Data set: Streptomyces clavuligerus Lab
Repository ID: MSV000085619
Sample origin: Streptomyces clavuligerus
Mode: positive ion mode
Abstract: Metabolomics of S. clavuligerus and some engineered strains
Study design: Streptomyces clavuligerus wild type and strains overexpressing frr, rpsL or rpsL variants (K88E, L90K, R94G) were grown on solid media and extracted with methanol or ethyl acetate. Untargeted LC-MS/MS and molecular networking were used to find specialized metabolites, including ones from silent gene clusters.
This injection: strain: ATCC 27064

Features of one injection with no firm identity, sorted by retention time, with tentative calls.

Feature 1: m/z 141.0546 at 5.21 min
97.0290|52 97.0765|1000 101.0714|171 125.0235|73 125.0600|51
Ion formula C7H9O3+; adduct and structure open. A better scan would help confirm this. Much of the strong signal is not assigned to this ion.

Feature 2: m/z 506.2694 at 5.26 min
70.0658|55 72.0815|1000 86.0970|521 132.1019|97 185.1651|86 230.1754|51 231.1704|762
Ion formula probably C22H40N3O10+. Estimated probability 0.88.
Peaks: 231.1704: C11H23N2O3+; 230.1754: C12H24NO3+; 185.1651: C10H21N2O+; 132.1019: C6H14NO2+; 86.0970: C5H12N+; 72.0815: C4H10N+; 70.0658: C4H8N+

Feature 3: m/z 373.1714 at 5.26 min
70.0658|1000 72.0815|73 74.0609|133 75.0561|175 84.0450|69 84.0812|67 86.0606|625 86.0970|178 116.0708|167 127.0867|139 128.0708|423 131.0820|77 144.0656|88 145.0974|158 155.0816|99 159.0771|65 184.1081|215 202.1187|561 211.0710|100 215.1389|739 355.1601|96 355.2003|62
Ion formula probably C15H25N4O7+. Estimated probability 0.59.
Peaks: 215.1389: C10H19N2O3+; 211.0710: C9H11N2O4+; 202.1187: C8H16N3O3+; 184.1081: C8H14N3O2+; 159.0771: C6H11N2O3+; 155.0816: C7H11N2O2+; 145.0974: C6H13N2O2+; 144.0656: C6H10NO3+; 131.0820: C5H11N2O2+; 128.0708: C6H10NO2+; 127.0867: C6H11N2O+; 116.0708: C5H10NO2+; 86.0970: C5H12N+; 86.0606: C4H8NO+; 84.0812: C5H10N+; 84.0450: C4H6NO+; 75.0561: C2H7N2O+; 74.0609: C3H8NO+; 72.0815: C4H10N+; 70.0658: C4H8N+

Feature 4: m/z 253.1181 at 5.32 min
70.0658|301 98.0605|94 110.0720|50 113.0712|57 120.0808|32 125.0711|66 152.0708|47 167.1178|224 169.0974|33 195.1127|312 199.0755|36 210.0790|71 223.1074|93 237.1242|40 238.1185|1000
Ion formula probably C12H17N2O4+. The call may need more than this one scan. Much of the strong signal is not assigned to this ion.

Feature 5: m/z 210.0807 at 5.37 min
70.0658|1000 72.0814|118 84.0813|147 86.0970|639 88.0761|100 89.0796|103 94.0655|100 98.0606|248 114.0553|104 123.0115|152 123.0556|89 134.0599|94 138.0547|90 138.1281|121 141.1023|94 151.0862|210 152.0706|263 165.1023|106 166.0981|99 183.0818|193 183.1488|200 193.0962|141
Fragments with one fitting formula: 165.1023 C9H13N2O+, 94.0655 C6H8N+, 88.0761 C4H10NO+, 86.0970 C5H12N+, 84.0813 C5H10N+, 72.0814 C4H10N+. No formula scored well. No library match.

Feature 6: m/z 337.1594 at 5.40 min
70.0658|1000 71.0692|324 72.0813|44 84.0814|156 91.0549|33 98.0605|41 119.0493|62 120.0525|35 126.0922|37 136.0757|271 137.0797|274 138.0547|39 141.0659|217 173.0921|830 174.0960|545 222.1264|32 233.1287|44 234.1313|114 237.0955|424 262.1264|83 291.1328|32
Likely formula C16H21N3O5 ([M+H]+, ion C16H22N3O5+). What was isolated is the M+1 isotope of that ion. Estimated probability 0.80.

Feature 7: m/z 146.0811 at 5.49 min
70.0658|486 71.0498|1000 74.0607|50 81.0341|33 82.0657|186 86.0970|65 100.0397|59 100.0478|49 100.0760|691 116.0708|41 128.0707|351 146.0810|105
Likely formula C6H11NO3 ([M+H]+, ion C6H12NO3+). Estimated probability 0.81.
Peaks: 146.0810: C6H12NO3+ (precursor); 128.0707: C6H10NO2+; 116.0708: C5H10NO2+; 100.0760: C5H10NO+; 100.0397: C4H6NO2+; 82.0657: C5H8N+; 74.0607: C3H8NO+; 71.0498: C4H7O+; 70.0658: C4H8N+

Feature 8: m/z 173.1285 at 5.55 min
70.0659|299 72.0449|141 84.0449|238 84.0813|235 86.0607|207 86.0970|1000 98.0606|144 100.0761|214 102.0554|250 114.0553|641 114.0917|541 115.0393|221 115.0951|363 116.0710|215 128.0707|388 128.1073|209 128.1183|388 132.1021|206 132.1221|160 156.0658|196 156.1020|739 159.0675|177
Likely formula C8H16N2O2 ([M+H]+, ion C8H17N2O2+). Estimated probability 0.84.
Structure candidates for C8H16N2O2 [M+H]+, most likely first: N-(4-aminobutyl)-3-oxobutanamide, CC(=O)CC(=O)NCCCCN 0.18; CC(=O)C(=O)NCCCCCN (in silico) 0.05; N-(4-acetamidobutyl)acetamide, CC(=O)NCCCCNC(C)=O 0.05; something else 0.72
Peaks: 156.1020: C8H14NO2+; 132.1021: C6H14NO2+; 128.1073: C7H14NO+; 128.0707: C6H10NO2+; 116.0710: C5H10NO2+; 114.0917: C6H12NO+; 114.0553: C5H8NO2+; 102.0554: C4H8NO2+; 100.0761: C5H10NO+; 98.0606: C5H8NO+; 86.0970: C5H12N+; 86.0607: C4H8NO+; 84.0813: C5H10N+; 84.0449: C4H6NO+; 72.0449: C3H6NO+; 70.0659: C4H8N+

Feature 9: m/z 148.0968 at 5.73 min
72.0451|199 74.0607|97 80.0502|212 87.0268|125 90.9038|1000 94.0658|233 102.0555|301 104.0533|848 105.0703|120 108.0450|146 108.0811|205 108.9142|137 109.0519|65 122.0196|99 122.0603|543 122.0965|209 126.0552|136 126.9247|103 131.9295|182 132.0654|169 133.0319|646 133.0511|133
Ion formula C6H14NO3+; adduct and structure open. Much of the strong signal is not assigned to this ion.

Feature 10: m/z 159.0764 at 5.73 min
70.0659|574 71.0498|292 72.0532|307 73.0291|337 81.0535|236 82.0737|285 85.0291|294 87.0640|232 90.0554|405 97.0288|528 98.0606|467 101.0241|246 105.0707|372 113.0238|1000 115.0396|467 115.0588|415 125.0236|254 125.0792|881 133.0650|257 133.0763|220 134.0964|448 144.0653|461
Likely formula C6H10N2O3 ([M+H]+, ion C6H11N2O3+). Estimated probability 0.89.
Peaks: 115.0396: C5H7O3+; 113.0238: C5H5O3+; 101.0241: C4H5O3+; 98.0606: C5H8NO+; 97.0288: C5H5O2+; 90.0554: C3H8NO2+; 85.0291: C4H5O2+; 73.0291: C3H5O2+; 71.0498: C4H7O+; 70.0659: C4H8N+

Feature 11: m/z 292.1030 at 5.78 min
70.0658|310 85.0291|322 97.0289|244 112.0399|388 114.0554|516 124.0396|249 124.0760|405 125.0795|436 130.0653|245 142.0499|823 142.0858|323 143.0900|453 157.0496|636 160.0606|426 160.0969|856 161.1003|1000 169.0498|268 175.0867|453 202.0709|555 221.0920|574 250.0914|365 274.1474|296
Precursor loses C5H8O4 to 160.0606, C6H12O6 to 112.0399. Fragments with one fitting formula: 169.0498 C8H9O4+, 160.0969 C7H14NO3+, 160.0606 C6H10NO4+, 157.0496 C7H9O4+, 142.0499 C6H8NO3+, 124.0760 C7H10NO+, 124.0396 C6H6NO2+, 114.0554 C5H8NO2+, 112.0399 C5H6NO2+, 97.0289 C5H5O2+. No formula scored well. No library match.

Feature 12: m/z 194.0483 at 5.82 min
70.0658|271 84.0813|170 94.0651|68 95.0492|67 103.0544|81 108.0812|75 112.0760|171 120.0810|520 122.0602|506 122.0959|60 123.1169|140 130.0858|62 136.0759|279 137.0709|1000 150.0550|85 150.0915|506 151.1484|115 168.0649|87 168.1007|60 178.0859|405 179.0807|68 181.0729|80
Fragments with one fitting formula: 112.0760 C6H10NO+, 103.0544 C8H7+, 84.0813 C5H10N+. No formula scored well. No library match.

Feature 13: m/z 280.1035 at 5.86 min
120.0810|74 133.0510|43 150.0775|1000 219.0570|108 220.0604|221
Candidate ion formulas, none certain: C11H14N5O4+ (80% of fragment height). The first would be C11H13N5O4 as [M+H]+. If C11H14N5O4+: main product ions: 150.0775 C6H8N5+, 133.0510 C6H5N4+, 120.0810 C8H10N+. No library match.

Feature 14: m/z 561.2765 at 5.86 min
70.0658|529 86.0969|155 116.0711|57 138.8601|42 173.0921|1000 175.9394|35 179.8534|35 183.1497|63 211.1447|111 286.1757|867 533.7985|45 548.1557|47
Fragments with one fitting formula: 173.0921 C7H13N2O3+, 116.0711 C5H10NO2+, 86.0969 C5H12N+. No formula scored well. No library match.

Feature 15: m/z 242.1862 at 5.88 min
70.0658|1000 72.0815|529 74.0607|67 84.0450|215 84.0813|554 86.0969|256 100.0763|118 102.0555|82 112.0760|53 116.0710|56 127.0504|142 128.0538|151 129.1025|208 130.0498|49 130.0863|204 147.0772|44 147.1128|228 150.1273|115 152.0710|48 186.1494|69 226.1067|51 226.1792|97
Ion formula probably C12H24N3O2+. The call may need more than this one scan. Estimated probability 0.62.
Structure candidates for C12H23N3O2 [M+H]+, most likely first: 3-(4-aminobutyl)-6-(2-methylpropyl)piperazine-2,5-dione, CC(C)CC1NC(=O)C(CCCCN)NC1=O 0.16; 3-(4-aminobutyl)-6-[(2S)-butan-2-yl]piperazine-2,5-dione, CCC(C)C1NC(=O)C(CCCCN)NC1=O (in silico) 0.05; something else 0.79
Peaks: 186.1494: C10H20NO2+; 150.1273: C10H16N+; 147.1128: C6H15N2O2+; 130.0863: C6H12NO2+; 129.1025: C6H13N2O+; 127.0504: C5H7N2O2+; 116.0710: C5H10NO2+; 112.0760: C6H10NO+; 102.0555: C4H8NO2+; 100.0763: C5H10NO+; 86.0969: C5H12N+; 84.0813: C5H10N+; 84.0450: C4H6NO+; 74.0607: C3H8NO+; 72.0815: C4H10N+; 70.0658: C4H8N+
